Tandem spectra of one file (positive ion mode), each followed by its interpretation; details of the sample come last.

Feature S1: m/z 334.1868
264.185	17
241.274	43
240.268	20
215.128	68	C11H19O4+
169.087	62	C9H13O3+
157.086	28	C8H13O3+
131.071	56	C6H11O3+
123.081	39	C8H11O+
119.086	21	C9H11+
115.076	54	C6H11O2+
113.060	56	C6H9O2+
111.080	27	C7H11O+
109.065	27	C7H9O+
101.060	61	C5H9O2+
99.044	65	C5H7O2+
97.065	100	C6H9O+
95.086	21	C7H11+
91.055	17	C7H7+
Result: Likely formula C15H24O7 ([M+NH4]+, ion C15H28NO7+). A better scan would help confirm this. Observed at 420 s.

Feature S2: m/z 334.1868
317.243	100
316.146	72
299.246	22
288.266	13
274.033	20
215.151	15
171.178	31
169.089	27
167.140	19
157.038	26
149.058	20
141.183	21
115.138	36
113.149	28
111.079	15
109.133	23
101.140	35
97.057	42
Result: The ion is C15H28NO7+. A better scan would help confirm this. Some main peaks are unassigned, so the spectrum may be mixed. Observed at 421 s.

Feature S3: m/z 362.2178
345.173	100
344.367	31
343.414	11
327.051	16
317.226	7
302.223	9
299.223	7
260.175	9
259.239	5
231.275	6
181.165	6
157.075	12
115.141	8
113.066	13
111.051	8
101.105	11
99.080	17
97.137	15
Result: The ion is C17H32NO7+. A better scan would help confirm this. Some main peaks are unassigned, so the spectrum may be mixed. Observed at 422 s.

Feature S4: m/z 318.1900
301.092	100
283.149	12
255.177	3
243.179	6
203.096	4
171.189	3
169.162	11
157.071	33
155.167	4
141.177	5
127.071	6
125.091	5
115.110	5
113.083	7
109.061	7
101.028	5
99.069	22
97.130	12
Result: The ion is C15H28NO6+. A better scan would help confirm this. Some main peaks are unassigned, so the spectrum may be mixed. Observed at 424 s.

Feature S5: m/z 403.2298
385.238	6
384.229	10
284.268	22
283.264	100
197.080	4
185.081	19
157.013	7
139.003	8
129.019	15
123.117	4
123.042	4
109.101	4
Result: Small ions: 157.013 C6H5O5+, 129.019 C5H5O4+. Observed at 424 s.

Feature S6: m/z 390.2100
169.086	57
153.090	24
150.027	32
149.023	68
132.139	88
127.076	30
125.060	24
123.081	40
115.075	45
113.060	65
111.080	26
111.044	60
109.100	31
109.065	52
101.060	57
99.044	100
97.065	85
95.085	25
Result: Tentative formulas, best first: C22H32NO3S+ (77% of fragment height). Small ions: 132.139 C7H18NO+, 125.060 C7H9O2+, 123.081 C8H11O+, 115.075 C6H11O2+, 113.060 C6H9O2+, 111.080 C7H11O+, 111.044 C6H7O2+, 109.065 C7H9O+, 101.060 C5H9O2+, 99.044 C5H7O2+, 97.065 C6H9O+. Observed at 431 s.

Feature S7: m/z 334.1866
316.175	29	C15H26NO6+ (H2O lost)
276.068	23
241.272	99
240.270	46
215.128	91	C11H19O4+
169.086	39	C9H13O3+
165.828	24
157.088	48
131.071	56	C6H11O3+
118.858	24
115.076	46	C6H11O2+
113.060	80	C6H9O2+
109.065	35	C7H9O+
104.028	28
101.060	84	C5H9O2+
99.044	100	C5H7O2+
97.065	95	C6H9O+
91.054	65	C7H7+
Result: The ion is C15H28NO7+. A better scan would help confirm this. Observed at 434 s.

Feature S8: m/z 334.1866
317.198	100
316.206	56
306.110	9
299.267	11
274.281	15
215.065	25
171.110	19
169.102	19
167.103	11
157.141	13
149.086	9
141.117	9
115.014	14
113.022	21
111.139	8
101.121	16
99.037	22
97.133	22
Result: The ion is C15H28NO7+. A better scan would help confirm this. Some main peaks are unassigned, so the spectrum may be mixed. Observed at 434 s.

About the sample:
Acquired on: LTQ Velos ETD
Study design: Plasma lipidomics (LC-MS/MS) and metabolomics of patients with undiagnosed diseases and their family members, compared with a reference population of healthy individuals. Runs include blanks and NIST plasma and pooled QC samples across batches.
Method: LC-MS/MS lipidomics, positive mode
Run type: blank
Study: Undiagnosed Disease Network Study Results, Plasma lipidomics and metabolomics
